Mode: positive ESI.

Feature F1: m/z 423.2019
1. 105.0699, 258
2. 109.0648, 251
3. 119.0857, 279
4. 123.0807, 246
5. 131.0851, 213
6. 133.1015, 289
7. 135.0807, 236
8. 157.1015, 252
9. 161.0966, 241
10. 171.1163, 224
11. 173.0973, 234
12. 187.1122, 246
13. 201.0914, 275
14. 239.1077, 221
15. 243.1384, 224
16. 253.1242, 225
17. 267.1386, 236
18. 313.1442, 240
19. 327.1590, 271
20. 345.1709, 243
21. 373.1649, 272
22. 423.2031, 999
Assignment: Likely formula C22H30O8 ([M+H]+, ion C22H31O8+). It comes off at 487 s.
Peak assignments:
- 423.2031 = C22H31O8+ (precursor)
- 373.1649 = C21H25O6+ (CH6O2 lost)
- 345.1709 = C20H25O5+ (C2H6O3 lost)
- 327.1590 = C20H23O4+ (C2H8O4 lost)
- 313.1442 = C19H21O4+ (C3H10O4 lost)
- 243.1384 = C16H19O2+ (C6H12O6 lost)
- 201.0914 = C13H13O2+
- 187.1122 = C13H15O+
- 173.0973 = C12H13O+
- 171.1163 = C13H15+
- 161.0966 = C11H13O+
- 157.1015 = C12H13+
- 135.0807 = C9H11O+
- 133.1015 = C10H13+
- 131.0851 = C10H11+
- 123.0807 = C8H11O+
- 119.0857 = C9H11+
- 109.0648 = C7H9O+
- 105.0699 = C8H9+
Chance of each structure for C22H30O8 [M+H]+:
- Picrasin F, COC1=CC(C)C2CC3OC(=O)CC4(O)C(C)(O)C5OCOC5C(C2(C)C1=O)C34C (6%)
- COC1=C(C)C2CC(=O)OC3CC4CC(O)C(OC)(OC)C(=O)C4(C)C(C1=O)C32C (4%)
- none of these (90%)

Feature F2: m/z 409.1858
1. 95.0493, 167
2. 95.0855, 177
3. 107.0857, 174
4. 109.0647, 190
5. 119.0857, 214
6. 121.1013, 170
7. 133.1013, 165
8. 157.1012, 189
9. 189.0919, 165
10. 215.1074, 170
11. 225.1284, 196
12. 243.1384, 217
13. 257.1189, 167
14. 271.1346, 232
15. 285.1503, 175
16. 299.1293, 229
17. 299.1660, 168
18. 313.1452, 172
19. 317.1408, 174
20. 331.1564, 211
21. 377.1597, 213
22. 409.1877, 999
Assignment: Likely formula C21H28O8 ([M+H]+, ion C21H29O8+). This scan alone may not settle the call. It comes off at 496 s.
Peak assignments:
- 409.1877 = C21H29O8+ (precursor)
- 377.1597 = C20H25O7+ (CH4O lost)
- 243.1384 = C16H19O2+ (C5H10O6 lost)
- 225.1284 = C16H17O+ (C5H12O7 lost)
- 215.1074 = C14H15O2+ (C7H14O6 lost)
- 189.0919 = C12H13O2+
- 157.1012 = C12H13+
- 133.1013 = C10H13+
- 121.1013 = C9H13+
- 119.0857 = C9H11+
- 109.0647 = C7H9O+
- 107.0857 = C8H11+
- 95.0855 = C7H11+
- 95.0493 = C6H7O+
Chance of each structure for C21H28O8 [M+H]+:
- COC(=O)CC1C(C)C(=O)OC2CC3C(C)CC(=O)C(O)C3(C)C3C(=O)OCC213 (in silico) (10%)
- COC(=O)C(C)C1CCC23C4CC(C(C)(C)C)C25C(OC(=O)C5O)OC13C(=O)O4 (7%)
- COC(C)=C1CC2(OC1=O)C1OC1C1(O)C3C(=O)OC(C3C(C)C)C(OC)C21C (5%)
- none of these (78%)

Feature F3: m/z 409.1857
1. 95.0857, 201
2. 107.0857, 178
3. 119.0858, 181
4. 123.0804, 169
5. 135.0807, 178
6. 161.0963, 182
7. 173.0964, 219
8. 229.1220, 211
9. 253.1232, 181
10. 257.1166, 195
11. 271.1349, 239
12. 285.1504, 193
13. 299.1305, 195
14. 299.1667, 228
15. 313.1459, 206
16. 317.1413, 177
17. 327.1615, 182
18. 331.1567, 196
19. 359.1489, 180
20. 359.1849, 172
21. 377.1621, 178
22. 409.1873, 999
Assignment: Likely formula C21H28O8 ([M+H]+, ion C21H29O8+). This scan alone may not settle the call. It comes off at 491 s.
Peak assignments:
- 409.1873 = C21H29O8+ (precursor)
- 359.1489 = C20H23O6+ (CH6O2 lost)
- 229.1220 = C15H17O2+ (C6H12O6 lost)
- 173.0964 = C12H13O+
- 161.0963 = C11H13O+
- 135.0807 = C9H11O+
- 123.0804 = C8H11O+
- 119.0858 = C9H11+
- 107.0857 = C8H11+
- 95.0857 = C7H11+

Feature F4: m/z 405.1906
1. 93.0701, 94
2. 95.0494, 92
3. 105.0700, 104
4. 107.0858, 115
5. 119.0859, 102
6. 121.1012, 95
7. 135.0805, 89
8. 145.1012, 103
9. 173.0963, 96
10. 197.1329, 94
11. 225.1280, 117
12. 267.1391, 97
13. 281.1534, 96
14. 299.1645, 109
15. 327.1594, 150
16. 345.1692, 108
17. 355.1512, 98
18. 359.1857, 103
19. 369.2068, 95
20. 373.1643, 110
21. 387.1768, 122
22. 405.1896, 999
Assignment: Likely formula C22H28O7 ([M+H]+, ion C22H29O7+). It comes off at 489 s.
Peak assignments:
- 405.1896 = C22H29O7+ (precursor)
- 373.1643 = C21H25O6+ (CH4O lost)
- 359.1857 = C21H27O5+ (CH2O2 lost)
- 345.1692 = C20H25O5+ (C2H4O2 lost)
- 327.1594 = C20H23O4+ (C2H6O3 lost)
- 299.1645 = C19H23O3+ (C3H6O4 lost)
- 281.1534 = C19H21O2+ (C3H8O5 lost)
- 267.1391 = C18H19O2+ (C4H10O5 lost)
- 225.1280 = C16H17O+ (C6H12O6 lost)
- 197.1329 = C15H17+
- 173.0963 = C12H13O+
- 145.1012 = C11H13+
- 135.0805 = C9H11O+
- 121.1012 = C9H13+
- 119.0859 = C9H11+
- 107.0858 = C8H11+
- 105.0700 = C8H9+
- 95.0494 = C6H7O+
- 93.0701 = C7H9+

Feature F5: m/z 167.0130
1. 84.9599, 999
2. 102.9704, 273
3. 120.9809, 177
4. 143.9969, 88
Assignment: Reads as inorganic or metal-containing ion. It comes off at 492 s.

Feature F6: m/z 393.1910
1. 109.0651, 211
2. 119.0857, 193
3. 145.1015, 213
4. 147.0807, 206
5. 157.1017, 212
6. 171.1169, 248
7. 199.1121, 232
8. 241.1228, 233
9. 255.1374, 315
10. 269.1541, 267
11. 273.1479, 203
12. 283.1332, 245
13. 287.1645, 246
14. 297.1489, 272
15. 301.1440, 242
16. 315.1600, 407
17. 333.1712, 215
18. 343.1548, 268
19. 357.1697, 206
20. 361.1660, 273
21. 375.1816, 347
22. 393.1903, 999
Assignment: Likely formula C21H28O7 ([M+H]+, ion C21H29O7+). It comes off at 501 s.
Peak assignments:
- 393.1903 = C21H29O7+ (precursor)
- 375.1816 = C21H27O6+ (H2O lost)
- 361.1660 = C20H25O6+ (CH4O lost)
- 357.1697 = C21H25O5+ (2 H2O lost)
- 343.1548 = C20H23O5+ (CH6O2 lost)
- 333.1712 = C19H25O5+ (C2H4O2 lost)
- 315.1600 = C19H23O4+ (C2H6O3 lost)
- 301.1440 = C18H21O4+ (C3H8O3 lost)
- 297.1489 = C19H21O3+ (C2H8O4 lost)
- 287.1645 = C18H23O3+ (C3H6O4 lost)
- 283.1332 = C18H19O3+ (C3H10O4 lost)
- 269.1541 = C18H21O2+ (C3H8O5 lost)
- 255.1374 = C17H19O2+ (C4H10O5 lost)
- 241.1228 = C16H17O2+ (C5H12O5 lost)
- 199.1121 = C14H15O+ (C7H14O6 lost)
- 171.1169 = C13H15+
- 157.1017 = C12H13+
- 147.0807 = C10H11O+
- 145.1015 = C11H13+
- 119.0857 = C9H11+
- 109.0651 = C7H9O+

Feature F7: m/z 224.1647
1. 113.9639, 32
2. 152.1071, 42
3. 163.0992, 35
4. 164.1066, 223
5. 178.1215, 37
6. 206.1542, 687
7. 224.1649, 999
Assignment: Likely formula C13H21NO2 ([M+H]+, ion C13H22NO2+). It comes off at 487 s.
Peak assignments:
- 224.1649 = C13H22NO2+ (precursor)
- 206.1542 = C13H20NO+ (H2O lost)
- 164.1066 = C10H14NO+ (C3H8O lost)
- 152.1071 = C9H14NO+ (C4H8O lost)

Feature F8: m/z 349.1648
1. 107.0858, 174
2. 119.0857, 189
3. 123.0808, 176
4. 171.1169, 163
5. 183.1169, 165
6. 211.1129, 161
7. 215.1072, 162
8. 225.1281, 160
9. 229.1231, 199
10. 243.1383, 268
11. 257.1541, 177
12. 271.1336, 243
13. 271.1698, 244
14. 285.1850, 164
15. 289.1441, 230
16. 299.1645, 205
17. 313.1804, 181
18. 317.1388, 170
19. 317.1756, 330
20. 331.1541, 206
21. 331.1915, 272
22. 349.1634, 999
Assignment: Ion formula C19H25O6+; adduct and structure open. It comes off at 485 s.
Peak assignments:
- 349.1634 = C19H25O6+ (precursor)
- 331.1541 = C19H23O5+ (H2O lost)
- 317.1388 = C18H21O5+ (CH4O lost)
- 289.1441 = C17H21O4+ (C2H4O2 lost)
- 271.1698 = C18H23O2+ (CH2O4 lost)
- 271.1336 = C17H19O3+ (C2H6O3 lost)
- 257.1541 = C17H21O2+ (C2H4O4 lost)
- 243.1383 = C16H19O2+ (C3H6O4 lost)
- 229.1231 = C15H17O2+ (C4H8O4 lost)
- 225.1281 = C16H17O+ (C3H8O5 lost)
- 215.1072 = C14H15O2+ (C5H10O4 lost)
- 211.1129 = C15H15O+ (C4H10O5 lost)
- 183.1169 = C14H15+ (C5H10O6 lost)
- 171.1169 = C13H15+ (C6H10O6 lost)
- 123.0808 = C8H11O+
- 119.0857 = C9H11+
- 107.0858 = C8H11+

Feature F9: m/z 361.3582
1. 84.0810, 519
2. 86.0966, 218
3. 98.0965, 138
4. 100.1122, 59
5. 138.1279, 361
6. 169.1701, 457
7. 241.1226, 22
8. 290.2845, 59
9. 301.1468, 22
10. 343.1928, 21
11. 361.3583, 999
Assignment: Tentative formulas, best first: C24H45N2+ (score 0.67, explains 73%). Assuming C24H45N2+: main product ions: 290.2845 C20H36N+, 169.1701 C10H21N2+, 138.1279 C9H16N+, 100.1122 C6H14N+, 98.0965 C6H12N+, 86.0966 C5H12N+, 84.0810 C5H10N+. It comes off at 483 s.

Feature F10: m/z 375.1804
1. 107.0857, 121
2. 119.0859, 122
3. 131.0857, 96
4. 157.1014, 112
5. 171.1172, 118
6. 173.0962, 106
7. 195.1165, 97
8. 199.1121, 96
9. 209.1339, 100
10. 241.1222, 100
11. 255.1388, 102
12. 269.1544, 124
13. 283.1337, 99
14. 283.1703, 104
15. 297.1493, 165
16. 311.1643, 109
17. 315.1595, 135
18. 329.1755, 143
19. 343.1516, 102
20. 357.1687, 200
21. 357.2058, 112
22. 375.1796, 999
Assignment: Ion formula C21H27O6+; adduct and structure open. It comes off at 500 s.
Peak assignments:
- 375.1796 = C21H27O6+ (precursor)
- 329.1755 = C20H25O4+ (CH2O2 lost)
- 315.1595 = C19H23O4+ (C2H4O2 lost)
- 311.1643 = C20H23O3+ (CH2O2 + H2O lost)
- 297.1493 = C19H21O3+ (C2H6O3 lost)
- 283.1703 = C19H23O2+ (C2H4O4 lost)
- 283.1337 = C18H19O3+ (C3H8O3 lost)
- 269.1544 = C18H21O2+ (C3H6O4 lost)
- 255.1388 = C17H19O2+ (C4H8O4 lost)
- 241.1222 = C16H17O2+ (C5H10O4 lost)
- 199.1121 = C14H15O+ (C7H12O5 lost)
- 195.1165 = C15H15+ (C6H12O6 lost)
- 173.0962 = C12H13O+
- 171.1172 = C13H15+
- 157.1014 = C12H13+
- 131.0857 = C10H11+
- 119.0859 = C9H11+
- 107.0857 = C8H11+

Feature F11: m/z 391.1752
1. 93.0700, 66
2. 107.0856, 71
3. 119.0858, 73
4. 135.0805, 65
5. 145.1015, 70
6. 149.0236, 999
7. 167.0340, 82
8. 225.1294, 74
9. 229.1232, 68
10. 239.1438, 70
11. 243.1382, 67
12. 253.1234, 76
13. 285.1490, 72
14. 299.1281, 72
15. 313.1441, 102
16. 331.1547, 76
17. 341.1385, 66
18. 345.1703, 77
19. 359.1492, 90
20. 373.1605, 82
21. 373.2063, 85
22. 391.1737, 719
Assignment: Likely formula C21H26O7 ([M+H]+, ion C21H27O7+). It comes off at 475 s.
Peak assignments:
- 391.1737 = C21H27O7+ (precursor)
- 359.1492 = C20H23O6+ (CH4O lost)
- 345.1703 = C20H25O5+ (CH2O2 lost)
- 341.1385 = C20H21O5+ (CH6O2 lost)
- 331.1547 = C19H23O5+ (C2H4O2 lost)
- 313.1441 = C19H21O4+ (C2H6O3 lost)
- 299.1281 = C18H19O4+ (C3H8O3 lost)
- 285.1490 = C18H21O3+ (C3H6O4 lost)
- 253.1234 = C17H17O2+ (C4H10O5 lost)
- 243.1382 = C16H19O2+ (C5H8O5 lost)
- 239.1438 = C17H19O+ (C4H8O6 lost)
- 229.1232 = C15H17O2+ (C6H10O5 lost)
- 167.0340 = C8H7O4+
- 149.0236 = C8H5O3+
- 145.1015 = C11H13+
- 135.0805 = C9H11O+
- 119.0858 = C9H11+
- 107.0856 = C8H11+
- 93.0700 = C7H9+

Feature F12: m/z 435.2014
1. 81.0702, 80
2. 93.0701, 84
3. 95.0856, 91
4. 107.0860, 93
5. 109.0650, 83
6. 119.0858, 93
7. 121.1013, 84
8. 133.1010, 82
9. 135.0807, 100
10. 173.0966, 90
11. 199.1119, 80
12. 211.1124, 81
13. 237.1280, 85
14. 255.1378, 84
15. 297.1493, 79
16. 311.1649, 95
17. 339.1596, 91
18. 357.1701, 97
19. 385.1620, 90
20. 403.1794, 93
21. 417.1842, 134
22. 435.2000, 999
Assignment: Likely formula C23H30O8 ([M+H]+, ion C23H31O8+). This scan alone may not settle the call. It comes off at 487 s.
Peak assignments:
- 435.2000 = C23H31O8+ (precursor)
- 357.1701 = C21H25O5+ (C2H6O3 lost)
- 339.1596 = C21H23O4+ (C2H8O4 lost)
- 311.1649 = C20H23O3+ (C3H8O5 lost)
- 297.1493 = C19H21O3+ (C4H10O5 lost)
- 255.1378 = C17H19O2+ (C6H12O6 lost)
- 237.1280 = C17H17O+ (C6H14O7 lost)
- 211.1124 = C15H15O+
- 199.1119 = C14H15O+
- 173.0966 = C12H13O+
- 135.0807 = C9H11O+
- 133.1010 = C10H13+
- 121.1013 = C9H13+
- 119.0858 = C9H11+
- 109.0650 = C7H9O+
- 107.0860 = C8H11+
- 95.0856 = C7H11+
- 93.0701 = C7H9+
- 81.0702 = C6H9+

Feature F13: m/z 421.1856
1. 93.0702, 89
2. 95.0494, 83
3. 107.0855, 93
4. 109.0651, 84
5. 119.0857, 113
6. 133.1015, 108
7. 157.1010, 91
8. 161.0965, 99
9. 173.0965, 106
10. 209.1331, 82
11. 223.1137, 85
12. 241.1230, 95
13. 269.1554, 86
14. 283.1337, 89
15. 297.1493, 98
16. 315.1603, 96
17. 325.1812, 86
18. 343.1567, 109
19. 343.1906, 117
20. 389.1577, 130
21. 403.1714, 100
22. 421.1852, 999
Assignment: Likely formula C22H28O8 ([M+H]+, ion C22H29O8+). It comes off at 481 s.
Peak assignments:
- 421.1852 = C22H29O8+ (precursor)
- 343.1906 = C21H27O4+ (CH2O4 lost)
- 325.1812 = C21H25O3+ (CH4O5 lost)
- 315.1603 = C19H23O4+ (C3H6O4 lost)
- 297.1493 = C19H21O3+ (C3H8O5 lost)
- 283.1337 = C18H19O3+ (C4H10O5 lost)
- 241.1230 = C16H17O2+ (C6H12O6 lost)
- 209.1331 = C16H17+
- 173.0965 = C12H13O+
- 161.0965 = C11H13O+
- 157.1010 = C12H13+
- 133.1015 = C10H13+
- 119.0857 = C9H11+
- 109.0651 = C7H9O+
- 107.0855 = C8H11+
- 95.0494 = C6H7O+
- 93.0702 = C7H9+

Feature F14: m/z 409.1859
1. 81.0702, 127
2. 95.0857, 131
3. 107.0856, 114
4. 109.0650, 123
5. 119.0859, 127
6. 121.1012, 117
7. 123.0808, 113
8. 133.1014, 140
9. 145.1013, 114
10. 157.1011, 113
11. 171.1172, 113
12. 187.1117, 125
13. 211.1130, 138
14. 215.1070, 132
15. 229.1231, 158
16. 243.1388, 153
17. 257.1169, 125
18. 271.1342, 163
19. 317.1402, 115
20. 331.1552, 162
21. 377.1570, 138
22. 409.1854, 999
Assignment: Likely formula C21H28O8 ([M+H]+, ion C21H29O8+). It comes off at 503 s.
Peak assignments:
- 409.1854 = C21H29O8+ (precursor)
- 331.1552 = C19H23O5+ (C2H6O3 lost)
- 271.1342 = C17H19O3+ (C4H10O5 lost)
- 257.1169 = C16H17O3+ (C5H12O5 lost)
- 243.1388 = C16H19O2+ (C5H10O6 lost)
- 229.1231 = C15H17O2+ (C6H12O6 lost)
- 215.1070 = C14H15O2+ (C7H14O6 lost)
- 211.1130 = C15H15O+ (C6H14O7 lost)
- 187.1117 = C13H15O+
- 171.1172 = C13H15+
- 157.1011 = C12H13+
- 145.1013 = C11H13+
- 133.1014 = C10H13+
- 123.0808 = C8H11O+
- 121.1012 = C9H13+
- 119.0859 = C9H11+
- 109.0650 = C7H9O+
- 107.0856 = C8H11+
- 95.0857 = C7H11+
- 81.0702 = C6H9+

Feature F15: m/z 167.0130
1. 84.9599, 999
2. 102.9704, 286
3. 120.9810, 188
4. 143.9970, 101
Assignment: Reads as inorganic or metal-containing ion. It comes off at 497 s.

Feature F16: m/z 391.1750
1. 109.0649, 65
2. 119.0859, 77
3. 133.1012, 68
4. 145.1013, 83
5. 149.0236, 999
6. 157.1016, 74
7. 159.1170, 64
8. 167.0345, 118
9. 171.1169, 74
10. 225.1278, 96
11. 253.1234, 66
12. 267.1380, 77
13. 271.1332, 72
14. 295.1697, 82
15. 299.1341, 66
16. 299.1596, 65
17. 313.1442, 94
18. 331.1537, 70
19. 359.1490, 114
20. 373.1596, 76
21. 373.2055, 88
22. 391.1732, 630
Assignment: Tentative formulas, best first: C21H27O7+ (score 0.89, explains 83%). The first would be C21H26O7 as [M+H]+. Assuming C21H27O7+: main product ions: 359.1490 C20H23O6+, 331.1537 C19H23O5+, 313.1442 C19H21O4+, 295.1697 C20H23O2+, 271.1332 C17H19O3+, 267.1380 C18H19O2+, 253.1234 C17H17O2+, 225.1278 C16H17O+, 171.1169 C13H15+, 167.0345 C8H7O4+, 159.1170 C12H15+, 157.1016 C12H13+, 149.0236 C8H5O3+, 145.1013 C11H13+, 133.1012 C10H13+, 119.0859 C9H11+, 109.0649 C7H9O+. Losses from the precursor: CH4O to 359.1490. It comes off at 482 s.

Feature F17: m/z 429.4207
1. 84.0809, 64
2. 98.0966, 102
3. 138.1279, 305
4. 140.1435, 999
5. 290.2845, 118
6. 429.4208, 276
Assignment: Tentatively CC(C)=CCNCCCCN(CC=C(C)C)CC1C(C)=CCC2C(C)(C)CCCC12C or a related isomer (C29H52N2, [M+H]+). It comes off at 495 s.
Peak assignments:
- 429.4208 = C29H53N2+ (precursor)
- 290.2845 = C20H36N+ (C9H17N lost)
- 140.1435 = C9H18N+
- 138.1279 = C9H16N+
- 98.0966 = C6H12N+
- 84.0809 = C5H10N+
Chance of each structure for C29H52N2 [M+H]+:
- CC(C)=CCNCCCCN(CC=C(C)C)CC1C(C)=CCC2C(C)(C)CCCC12C (43%)
- none of these (57%)

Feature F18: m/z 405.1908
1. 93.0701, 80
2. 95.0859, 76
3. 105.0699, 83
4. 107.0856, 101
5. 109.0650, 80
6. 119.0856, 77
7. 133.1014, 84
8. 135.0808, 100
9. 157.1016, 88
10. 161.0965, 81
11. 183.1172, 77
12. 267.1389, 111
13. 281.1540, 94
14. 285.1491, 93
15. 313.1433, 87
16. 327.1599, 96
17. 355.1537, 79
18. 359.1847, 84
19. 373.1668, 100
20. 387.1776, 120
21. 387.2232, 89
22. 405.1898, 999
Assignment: Likely formula C22H28O7 ([M+H]+, ion C22H29O7+). It comes off at 502 s.
Peak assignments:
- 405.1898 = C22H29O7+ (precursor)
- 359.1847 = C21H27O5+ (CH2O2 lost)
- 355.1537 = C21H23O5+ (CH6O2 lost)
- 327.1599 = C20H23O4+ (C2H6O3 lost)
- 313.1433 = C19H21O4+ (C3H8O3 lost)
- 285.1491 = C18H21O3+ (C4H8O4 lost)
- 281.1540 = C19H21O2+ (C3H8O5 lost)
- 267.1389 = C18H19O2+ (C4H10O5 lost)
- 183.1172 = C14H15+
- 161.0965 = C11H13O+
- 157.1016 = C12H13+
- 135.0808 = C9H11O+
- 133.1014 = C10H13+
- 119.0856 = C9H11+
- 109.0650 = C7H9O+
- 107.0856 = C8H11+
- 105.0699 = C8H9+
- 95.0859 = C7H11+
- 93.0701 = C7H9+

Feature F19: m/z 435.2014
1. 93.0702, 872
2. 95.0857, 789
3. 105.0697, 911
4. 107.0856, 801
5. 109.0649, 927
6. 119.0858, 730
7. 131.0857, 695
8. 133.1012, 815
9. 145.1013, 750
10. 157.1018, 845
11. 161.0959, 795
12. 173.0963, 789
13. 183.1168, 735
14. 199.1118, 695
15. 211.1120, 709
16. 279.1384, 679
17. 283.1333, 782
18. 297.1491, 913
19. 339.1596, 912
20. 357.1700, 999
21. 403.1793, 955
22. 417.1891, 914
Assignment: Likely formula C23H30O8 ([M+H]+, ion C23H31O8+). It comes off at 477 s.
Peak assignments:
- 357.1700 = C21H25O5+ (C2H6O3 lost)
- 339.1596 = C21H23O4+ (C2H8O4 lost)
- 297.1491 = C19H21O3+ (C4H10O5 lost)
- 283.1333 = C18H19O3+ (C5H12O5 lost)
- 211.1120 = C15H15O+
- 199.1118 = C14H15O+
- 183.1168 = C14H15+
- 173.0963 = C12H13O+
- 161.0959 = C11H13O+
- 157.1018 = C12H13+
- 145.1013 = C11H13+
- 133.1012 = C10H13+
- 131.0857 = C10H11+
- 119.0858 = C9H11+
- 109.0649 = C7H9O+
- 107.0856 = C8H11+
- 105.0697 = C8H9+
- 95.0857 = C7H11+
- 93.0702 = C7H9+

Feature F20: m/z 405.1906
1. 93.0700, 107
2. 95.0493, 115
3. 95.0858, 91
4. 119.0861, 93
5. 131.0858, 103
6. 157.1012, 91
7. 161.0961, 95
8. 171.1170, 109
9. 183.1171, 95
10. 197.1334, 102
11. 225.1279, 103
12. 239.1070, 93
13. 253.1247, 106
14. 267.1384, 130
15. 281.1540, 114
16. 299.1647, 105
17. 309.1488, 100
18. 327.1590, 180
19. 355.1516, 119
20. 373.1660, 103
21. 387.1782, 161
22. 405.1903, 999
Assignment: Likely formula C22H28O7 ([M+H]+, ion C22H29O7+). It comes off at 481 s.
Peak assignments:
- 405.1903 = C22H29O7+ (precursor)
- 373.1660 = C21H25O6+ (CH4O lost)
- 327.1590 = C20H23O4+ (C2H6O3 lost)
- 309.1488 = C20H21O3+ (C2H8O4 lost)
- 299.1647 = C19H23O3+ (C3H6O4 lost)
- 281.1540 = C19H21O2+ (C3H8O5 lost)
- 267.1384 = C18H19O2+ (C4H10O5 lost)
- 239.1070 = C16H15O2+ (C6H14O5 lost)
- 225.1279 = C16H17O+ (C6H12O6 lost)
- 197.1334 = C15H17+
- 183.1171 = C14H15+
- 171.1170 = C13H15+
- 161.0961 = C11H13O+
- 157.1012 = C12H13+
- 131.0858 = C10H11+
- 119.0861 = C9H11+
- 95.0858 = C7H11+
- 95.0493 = C6H7O+
- 93.0700 = C7H9+

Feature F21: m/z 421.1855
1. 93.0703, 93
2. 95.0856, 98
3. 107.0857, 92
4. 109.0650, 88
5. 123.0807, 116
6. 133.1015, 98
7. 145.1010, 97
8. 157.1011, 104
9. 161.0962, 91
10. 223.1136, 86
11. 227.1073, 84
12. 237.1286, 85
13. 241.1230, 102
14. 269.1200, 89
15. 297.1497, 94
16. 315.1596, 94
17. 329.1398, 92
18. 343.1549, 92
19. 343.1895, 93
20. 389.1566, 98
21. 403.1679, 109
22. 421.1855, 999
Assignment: Tentative composition C22H29O8+. It comes off at 474 s.
Peak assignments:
- 421.1855 = C22H29O8+ (precursor)
- 343.1549 = C20H23O5+ (C2H6O3 lost)
- 329.1398 = C19H21O5+ (C3H8O3 lost)
- 315.1596 = C19H23O4+ (C3H6O4 lost)
- 297.1497 = C19H21O3+ (C3H8O5 lost)
- 241.1230 = C16H17O2+ (C6H12O6 lost)
- 237.1286 = C17H17O+ (C5H12O7 lost)
- 227.1073 = C15H15O2+ (C7H14O6 lost)
- 161.0962 = C11H13O+
- 157.1011 = C12H13+
- 145.1010 = C11H13+
- 133.1015 = C10H13+
- 123.0807 = C8H11O+
- 109.0650 = C7H9O+
- 107.0857 = C8H11+
- 95.0856 = C7H11+
- 93.0703 = C7H9+

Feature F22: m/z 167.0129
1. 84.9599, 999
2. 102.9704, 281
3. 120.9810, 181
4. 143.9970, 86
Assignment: Reads as inorganic or metal-containing ion. It comes off at 481 s.

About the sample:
Source given for the study: environmental samples
MS platform: Q Exactive
Preparation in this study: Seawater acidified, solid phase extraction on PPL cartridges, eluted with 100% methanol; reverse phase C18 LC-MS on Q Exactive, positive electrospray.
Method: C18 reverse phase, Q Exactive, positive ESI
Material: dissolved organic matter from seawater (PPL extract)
Extract: solid phase extraction (PPL), methanol
Data set: Lab ETNP 2017 and 2018
Accession: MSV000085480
